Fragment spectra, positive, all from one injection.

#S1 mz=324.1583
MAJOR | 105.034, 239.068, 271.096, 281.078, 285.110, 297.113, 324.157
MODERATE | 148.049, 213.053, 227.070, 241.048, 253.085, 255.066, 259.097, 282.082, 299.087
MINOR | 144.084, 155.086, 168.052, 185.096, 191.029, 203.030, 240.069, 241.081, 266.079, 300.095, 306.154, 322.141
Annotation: Best ion formula, uncertain: C20H22NO3+. Some main peaks are unassigned, so the spectrum may be mixed. Elutes at 4.5 min.

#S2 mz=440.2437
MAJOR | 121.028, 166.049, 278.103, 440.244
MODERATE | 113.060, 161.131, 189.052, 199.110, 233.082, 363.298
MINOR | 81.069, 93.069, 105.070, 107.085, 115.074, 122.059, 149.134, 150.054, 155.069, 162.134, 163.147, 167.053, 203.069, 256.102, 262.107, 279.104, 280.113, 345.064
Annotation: Low-mass fragments fit 163.147 C12H19+, 161.131 C12H17+, 113.060 C6H9O2+, 107.085 C8H11+, 105.070 C8H9+, 93.069 C7H9+, 81.069 C6H9+. Elutes at 7.5 min.

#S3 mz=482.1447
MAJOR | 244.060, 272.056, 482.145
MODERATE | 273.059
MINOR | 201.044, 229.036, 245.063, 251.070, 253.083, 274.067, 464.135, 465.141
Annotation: Likely formula C25H23NO9 ([M+H]+, ion C25H24NO9+). Elutes at 5.3 min.

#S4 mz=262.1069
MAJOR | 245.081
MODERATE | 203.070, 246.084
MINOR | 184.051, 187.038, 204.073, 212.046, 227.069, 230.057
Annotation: Ion formula C14H16NO4+; adduct and structure open. Elutes at 3.8 min.

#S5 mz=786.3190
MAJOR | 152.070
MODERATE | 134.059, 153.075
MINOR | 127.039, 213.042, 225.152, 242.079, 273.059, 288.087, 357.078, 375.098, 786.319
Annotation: Low-mass fragments fit 152.070 C8H10NO2+, 127.039 C6H7O3+. Elutes at 4.2 min.

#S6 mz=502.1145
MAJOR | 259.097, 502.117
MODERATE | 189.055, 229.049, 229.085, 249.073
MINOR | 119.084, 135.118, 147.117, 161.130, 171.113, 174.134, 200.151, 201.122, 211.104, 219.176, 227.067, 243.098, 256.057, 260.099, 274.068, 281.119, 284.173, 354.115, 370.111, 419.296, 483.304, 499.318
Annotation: Low-mass fragments fit 147.117 C11H15+. Elutes at 4.0 min.

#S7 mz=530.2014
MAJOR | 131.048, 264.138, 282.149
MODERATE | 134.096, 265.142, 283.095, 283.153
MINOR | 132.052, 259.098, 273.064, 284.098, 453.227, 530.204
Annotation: Ion formula C27H32NO10+; adduct and structure open. Elutes at 3.9 min.

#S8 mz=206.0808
MAJOR | 206.081 [precursor]
MODERATE | 191.057 [C10H9NO3+•]
MINOR | 106.025, 106.065 [C7H8N+], 117.054 [C5H9O3+], 118.039, 119.008, 120.041, 124.120, 135.117, 137.016, 139.021, 149.062, 152.031, 160.080, 163.052, 164.039, 166.077, 172.055, 175.042, 177.057, 179.071, 181.060, 187.079, 187.114, 192.061, 192.089
Annotation: Likely formula C11H11NO3 ([M+H]+, ion C11H12NO3+). Elutes at 6.0 min.

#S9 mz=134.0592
MAJOR | 134.059 [precursor]
MODERATE | 106.064 [C7H8N+]
MINOR | 79.053 [C6H7+], 91.042, 93.068, 101.893, 105.068, 115.051, 116.038, 116.070
Annotation: Likely formula C8H7NO ([M+H]+, ion C8H8NO+). Elutes at 6.6 min.
Candidates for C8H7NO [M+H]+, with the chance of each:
2-Oxindole, O=C1Cc2ccccc2N1 (10%)
none of these (90%)

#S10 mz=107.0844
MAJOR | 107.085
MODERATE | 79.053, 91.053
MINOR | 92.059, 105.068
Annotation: Mass differences fit C2H4 to 79.053. Low-mass fragments fit 91.053 C7H7+, 79.053 C6H7+. Commonly read as 91.053 (benzyl or tropylium), though other structures fit. Elutes at 7.9 min.

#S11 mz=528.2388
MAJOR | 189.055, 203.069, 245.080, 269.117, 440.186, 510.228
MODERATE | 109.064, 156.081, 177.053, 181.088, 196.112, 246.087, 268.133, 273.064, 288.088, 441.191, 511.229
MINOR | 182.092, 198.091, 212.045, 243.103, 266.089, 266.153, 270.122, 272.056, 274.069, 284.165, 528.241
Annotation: Mass differences fit H2O to 510.228. Formula candidates: C27H39NNaO6S+ (92% of fragment height). Elutes at 6.1 min.

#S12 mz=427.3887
MAJOR | 324.326 [C21H42NO+]
MODERATE | 325.332
MINOR | 427.384 [precursor]
Annotation: Tentatively carboxymethyl-dimethyl-[3-(octadecanoylamino)propyl]azanium, CCCCCCCCCCCCCCCCCC(=O)NCCC[N+](C)(C)CC(=O)[O-] or a related isomer (C25H50N2O3, [M+H]+). Elutes at 8.1 min.
Candidates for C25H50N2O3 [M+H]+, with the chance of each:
carboxymethyl-dimethyl-[3-(octadecanoylamino)propyl]azanium, CCCCCCCCCCCCCCCCCC(=O)NCCC[N+](C)(C)CC(=O)[O-] (69%)
CC(C)CCCCCCCCCCCCCCC(=O)NCCC[N+](C)(C)CC(=O)[O-] (6%)
none of these (25%)

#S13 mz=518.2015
MAJOR | 224.107 [C15H14NO+]
MODERATE | 105.032, 225.109, 242.117 [C15H16NO2+], 259.093
MINOR | 121.096, 181.047, 181.095, 187.112, 195.117, 205.124, 210.101, 225.081, 228.064 [C13H10NO3+], 243.121, 255.224, 256.058 [C14H10NO4+], 273.062, 274.072, 284.165, 288.093, 291.131, 316.214, 362.052, 429.127, 515.289, 516.295, 518.199 [precursor]
Annotation: Best ion formula, uncertain: C26H32NO10+. Another ion of the same compound would help confirm this. Elutes at 4.2 min.

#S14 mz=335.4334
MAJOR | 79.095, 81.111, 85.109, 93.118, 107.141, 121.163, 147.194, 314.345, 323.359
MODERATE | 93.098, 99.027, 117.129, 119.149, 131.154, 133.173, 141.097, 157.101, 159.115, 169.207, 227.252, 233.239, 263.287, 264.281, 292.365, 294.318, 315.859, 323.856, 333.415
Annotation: Low-mass fragments fit 131.154 C7H19N2+. Elutes at 7.4 min.

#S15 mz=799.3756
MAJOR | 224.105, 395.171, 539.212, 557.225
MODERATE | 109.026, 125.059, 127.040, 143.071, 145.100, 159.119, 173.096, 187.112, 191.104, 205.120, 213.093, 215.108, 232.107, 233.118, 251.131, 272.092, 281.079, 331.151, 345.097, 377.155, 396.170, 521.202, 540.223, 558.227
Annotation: Low-mass fragments fit 145.100 C11H13+, 125.059 C7H9O2+. Elutes at 4.3 min.

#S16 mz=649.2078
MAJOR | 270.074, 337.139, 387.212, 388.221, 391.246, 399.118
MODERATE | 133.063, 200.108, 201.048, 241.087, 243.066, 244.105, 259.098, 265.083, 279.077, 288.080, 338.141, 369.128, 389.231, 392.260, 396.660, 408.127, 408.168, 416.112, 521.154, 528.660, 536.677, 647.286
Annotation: Not annotated. Elutes at 6.1 min.

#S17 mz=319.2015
MAJOR | 214.122 [C14H16NO+]
MODERATE | 142.065 [C10H8N+], 181.088, 196.113, 284.164 [C18H22NO2+], 302.178
MINOR | 143.072, 144.078, 156.077, 167.071, 168.081, 182.092, 184.111 [C13H14N+], 212.106, 215.128, 216.127, 230.117 [C14H16NO2+], 242.116 [C15H16NO2+], 243.120, 256.170, 259.095, 266.156, 281.077, 283.101, 288.089
Annotation: Best ion formula, uncertain: C18H27N2O3+. Elutes at 4.5 min.

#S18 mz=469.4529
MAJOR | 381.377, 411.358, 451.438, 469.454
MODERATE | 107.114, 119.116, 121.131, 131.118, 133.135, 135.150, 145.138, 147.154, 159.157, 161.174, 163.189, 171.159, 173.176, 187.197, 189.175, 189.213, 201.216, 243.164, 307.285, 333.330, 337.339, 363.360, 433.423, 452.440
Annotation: Low-mass fragments fit 171.159 C8H19N4+, 131.118 C6H15N2O+. Elutes at 7.4 min.

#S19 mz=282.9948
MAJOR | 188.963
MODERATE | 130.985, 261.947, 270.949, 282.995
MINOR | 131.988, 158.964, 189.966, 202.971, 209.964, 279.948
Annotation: Likely inorganic or metal-containing ion. Elutes at 7.7 min.

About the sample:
Organism: Citrus sinensis
MS platform: maXis 4G
Preparation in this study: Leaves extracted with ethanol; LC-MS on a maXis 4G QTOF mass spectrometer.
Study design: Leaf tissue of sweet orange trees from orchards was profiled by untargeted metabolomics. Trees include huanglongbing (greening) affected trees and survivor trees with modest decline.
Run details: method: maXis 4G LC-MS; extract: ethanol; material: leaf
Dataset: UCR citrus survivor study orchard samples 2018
